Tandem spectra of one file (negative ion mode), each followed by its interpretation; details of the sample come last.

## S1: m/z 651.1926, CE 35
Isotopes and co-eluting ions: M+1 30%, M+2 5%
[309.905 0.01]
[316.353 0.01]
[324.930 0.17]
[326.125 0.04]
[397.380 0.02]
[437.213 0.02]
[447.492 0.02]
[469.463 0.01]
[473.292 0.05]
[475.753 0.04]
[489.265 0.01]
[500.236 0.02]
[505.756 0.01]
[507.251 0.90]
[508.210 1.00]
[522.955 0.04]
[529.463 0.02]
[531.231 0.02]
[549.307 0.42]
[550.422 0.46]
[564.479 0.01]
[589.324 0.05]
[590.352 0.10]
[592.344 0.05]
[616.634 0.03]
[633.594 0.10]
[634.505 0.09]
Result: Best ion formula, uncertain: C30H35O16-. A better scan would help confirm this. Much of the strong signal is not assigned to this ion. Observed at 42.5 min.

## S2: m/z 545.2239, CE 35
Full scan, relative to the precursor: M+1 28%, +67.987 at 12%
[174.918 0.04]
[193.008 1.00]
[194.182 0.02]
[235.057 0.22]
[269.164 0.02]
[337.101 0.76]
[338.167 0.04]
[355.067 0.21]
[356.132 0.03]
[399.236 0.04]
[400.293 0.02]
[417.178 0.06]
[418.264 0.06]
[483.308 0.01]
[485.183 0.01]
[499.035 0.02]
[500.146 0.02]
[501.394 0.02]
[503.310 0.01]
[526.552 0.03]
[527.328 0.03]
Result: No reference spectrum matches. Ranked ion formulas (unconfirmed): C28H38N2O5PS-, score 0.29. Observed at 42.3 min.

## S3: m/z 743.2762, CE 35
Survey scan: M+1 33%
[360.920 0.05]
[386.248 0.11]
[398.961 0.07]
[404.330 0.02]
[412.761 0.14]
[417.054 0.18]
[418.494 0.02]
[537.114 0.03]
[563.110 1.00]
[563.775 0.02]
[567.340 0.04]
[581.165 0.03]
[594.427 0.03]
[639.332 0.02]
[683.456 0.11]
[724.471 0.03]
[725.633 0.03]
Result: Best ion formula, uncertain: C34H47O18-. A better scan would help confirm this. Much of the strong signal is not assigned to this ion. Observed at 42.5 min.

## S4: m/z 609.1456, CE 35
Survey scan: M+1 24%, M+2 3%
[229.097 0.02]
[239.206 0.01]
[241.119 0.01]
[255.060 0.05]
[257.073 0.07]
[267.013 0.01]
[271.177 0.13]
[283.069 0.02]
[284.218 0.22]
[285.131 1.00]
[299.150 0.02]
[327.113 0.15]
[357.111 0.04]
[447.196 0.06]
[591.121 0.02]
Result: Best ion formula, uncertain: C27H29O16-. A better scan would help confirm this. Observed at 42.1 min.

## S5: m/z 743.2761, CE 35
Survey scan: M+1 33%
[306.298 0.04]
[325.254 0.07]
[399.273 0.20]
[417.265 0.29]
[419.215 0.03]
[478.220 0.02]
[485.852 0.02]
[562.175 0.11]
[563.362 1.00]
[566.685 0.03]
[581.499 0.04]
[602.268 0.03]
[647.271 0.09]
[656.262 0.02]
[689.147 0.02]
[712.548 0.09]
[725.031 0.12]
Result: Best ion formula, uncertain: C34H47O18-. A better scan would help confirm this. Much of the strong signal is not assigned to this ion. Observed at 42.5 min.

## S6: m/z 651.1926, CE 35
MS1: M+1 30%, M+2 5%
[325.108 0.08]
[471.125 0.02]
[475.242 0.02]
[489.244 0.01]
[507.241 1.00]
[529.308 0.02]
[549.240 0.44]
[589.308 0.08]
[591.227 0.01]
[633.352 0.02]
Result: Best ion formula, uncertain: C30H35O16-. A better scan would help confirm this. Much of the strong signal is not assigned to this ion. Observed at 42.5 min.

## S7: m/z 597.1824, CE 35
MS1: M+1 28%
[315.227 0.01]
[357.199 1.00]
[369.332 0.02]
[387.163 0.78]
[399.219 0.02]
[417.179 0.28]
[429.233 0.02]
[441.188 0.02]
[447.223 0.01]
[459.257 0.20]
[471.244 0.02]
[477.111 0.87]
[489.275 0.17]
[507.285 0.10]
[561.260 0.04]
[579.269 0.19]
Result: Best ion formula, uncertain: C27H33O15-. A better scan would help confirm this. Much of the strong signal is not assigned to this ion. Observed at 42.4 min.

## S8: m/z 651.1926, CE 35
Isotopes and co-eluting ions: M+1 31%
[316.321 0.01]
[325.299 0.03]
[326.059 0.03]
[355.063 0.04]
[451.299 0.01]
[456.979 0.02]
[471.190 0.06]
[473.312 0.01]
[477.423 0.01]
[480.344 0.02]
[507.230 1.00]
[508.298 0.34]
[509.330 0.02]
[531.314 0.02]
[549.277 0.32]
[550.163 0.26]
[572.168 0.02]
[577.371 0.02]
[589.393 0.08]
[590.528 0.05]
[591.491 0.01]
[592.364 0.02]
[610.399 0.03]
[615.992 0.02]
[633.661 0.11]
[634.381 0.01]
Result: Best ion formula, uncertain: C30H35O16-. A better scan would help confirm this. Much of the strong signal is not assigned to this ion. Observed at 42.5 min.

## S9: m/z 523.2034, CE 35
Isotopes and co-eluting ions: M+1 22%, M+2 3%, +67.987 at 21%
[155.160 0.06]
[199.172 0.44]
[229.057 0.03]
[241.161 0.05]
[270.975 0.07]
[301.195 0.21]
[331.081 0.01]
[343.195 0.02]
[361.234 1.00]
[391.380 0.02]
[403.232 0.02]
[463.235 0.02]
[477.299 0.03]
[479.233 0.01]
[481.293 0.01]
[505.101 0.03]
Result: Best ion formula, uncertain: C22H35O14-. This ion alone may not settle the call. Much of the strong signal is not assigned to this ion. Observed at 42.4 min.

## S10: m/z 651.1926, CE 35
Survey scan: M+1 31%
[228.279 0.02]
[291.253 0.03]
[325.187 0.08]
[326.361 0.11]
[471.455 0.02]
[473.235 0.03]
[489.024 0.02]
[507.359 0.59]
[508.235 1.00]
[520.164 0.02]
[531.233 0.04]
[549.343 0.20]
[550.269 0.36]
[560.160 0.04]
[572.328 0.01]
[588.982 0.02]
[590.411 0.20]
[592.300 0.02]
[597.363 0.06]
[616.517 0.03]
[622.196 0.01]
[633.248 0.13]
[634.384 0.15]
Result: Best ion formula, uncertain: C30H35O16-. A better scan would help confirm this. Much of the strong signal is not assigned to this ion. Observed at 42.5 min.

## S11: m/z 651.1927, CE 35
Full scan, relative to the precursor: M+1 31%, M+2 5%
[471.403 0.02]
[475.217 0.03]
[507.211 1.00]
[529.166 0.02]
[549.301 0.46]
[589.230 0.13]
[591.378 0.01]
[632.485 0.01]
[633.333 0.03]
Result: Best ion formula, uncertain: C30H35O16-. A better scan would help confirm this. Much of the strong signal is not assigned to this ion. Observed at 42.4 min.

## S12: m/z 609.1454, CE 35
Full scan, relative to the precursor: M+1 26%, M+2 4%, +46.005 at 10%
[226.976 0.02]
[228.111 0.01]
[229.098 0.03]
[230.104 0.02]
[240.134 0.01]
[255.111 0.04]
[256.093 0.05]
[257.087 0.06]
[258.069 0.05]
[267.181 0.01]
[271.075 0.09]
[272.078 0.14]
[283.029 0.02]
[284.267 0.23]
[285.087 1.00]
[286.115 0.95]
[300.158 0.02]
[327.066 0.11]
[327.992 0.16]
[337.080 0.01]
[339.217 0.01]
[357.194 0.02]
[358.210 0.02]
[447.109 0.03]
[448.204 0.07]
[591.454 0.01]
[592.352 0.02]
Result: Best ion formula, uncertain: C27H29O16-. A better scan would help confirm this. Much of the strong signal is not assigned to this ion. Observed at 42.2 min.

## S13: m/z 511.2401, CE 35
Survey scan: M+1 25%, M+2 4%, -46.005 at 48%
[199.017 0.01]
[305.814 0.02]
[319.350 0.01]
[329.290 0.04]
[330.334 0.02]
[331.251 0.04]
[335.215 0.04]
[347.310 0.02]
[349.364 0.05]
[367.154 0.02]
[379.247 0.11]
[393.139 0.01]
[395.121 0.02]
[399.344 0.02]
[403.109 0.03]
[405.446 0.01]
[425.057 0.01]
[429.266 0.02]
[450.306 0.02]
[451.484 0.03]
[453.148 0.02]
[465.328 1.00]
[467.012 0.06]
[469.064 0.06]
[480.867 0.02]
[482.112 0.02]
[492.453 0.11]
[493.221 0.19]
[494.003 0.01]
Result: Best ion formula, uncertain: C22H39O13-. A better scan would help confirm this. Much of the strong signal is not assigned to this ion. Observed at 42.1 min.

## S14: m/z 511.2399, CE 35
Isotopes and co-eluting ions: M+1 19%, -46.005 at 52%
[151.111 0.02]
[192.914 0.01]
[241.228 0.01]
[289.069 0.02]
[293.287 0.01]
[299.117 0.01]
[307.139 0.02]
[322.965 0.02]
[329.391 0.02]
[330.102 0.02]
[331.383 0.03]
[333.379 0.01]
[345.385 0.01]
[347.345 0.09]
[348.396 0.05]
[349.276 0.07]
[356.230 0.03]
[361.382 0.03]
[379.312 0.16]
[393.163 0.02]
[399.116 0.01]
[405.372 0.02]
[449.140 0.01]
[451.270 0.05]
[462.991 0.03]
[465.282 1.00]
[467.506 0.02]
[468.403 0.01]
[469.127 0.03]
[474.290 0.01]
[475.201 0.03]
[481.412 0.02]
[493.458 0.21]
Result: Best ion formula, uncertain: C22H39O13-. A better scan would help confirm this. Much of the strong signal is not assigned to this ion. Observed at 42.1 min.

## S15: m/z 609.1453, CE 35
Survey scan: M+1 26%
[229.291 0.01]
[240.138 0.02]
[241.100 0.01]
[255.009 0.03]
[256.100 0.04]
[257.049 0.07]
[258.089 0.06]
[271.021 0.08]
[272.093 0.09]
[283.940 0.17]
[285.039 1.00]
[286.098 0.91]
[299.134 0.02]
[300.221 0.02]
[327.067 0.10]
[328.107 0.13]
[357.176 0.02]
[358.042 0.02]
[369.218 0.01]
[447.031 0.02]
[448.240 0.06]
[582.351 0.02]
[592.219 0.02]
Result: Best ion formula, uncertain: C27H29O16-. A better scan would help confirm this. Observed at 42.2 min.

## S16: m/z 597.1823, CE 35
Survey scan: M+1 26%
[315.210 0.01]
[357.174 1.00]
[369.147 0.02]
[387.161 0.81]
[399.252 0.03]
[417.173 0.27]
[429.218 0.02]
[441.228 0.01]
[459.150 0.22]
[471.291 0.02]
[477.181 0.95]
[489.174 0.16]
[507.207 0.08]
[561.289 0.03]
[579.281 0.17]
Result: Best ion formula, uncertain: C27H33O15-. A better scan would help confirm this. Observed at 42.4 min.

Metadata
Listed for the study as a whole: Petroselinum crispum, blank sample
Acquired on: LTQ-FT (Thermo Fisher Scientific)
Run details: cultivar: Paramount; treatment: greenhouse grown; tissue: shoot
Project: LC-MS analysis of parsley
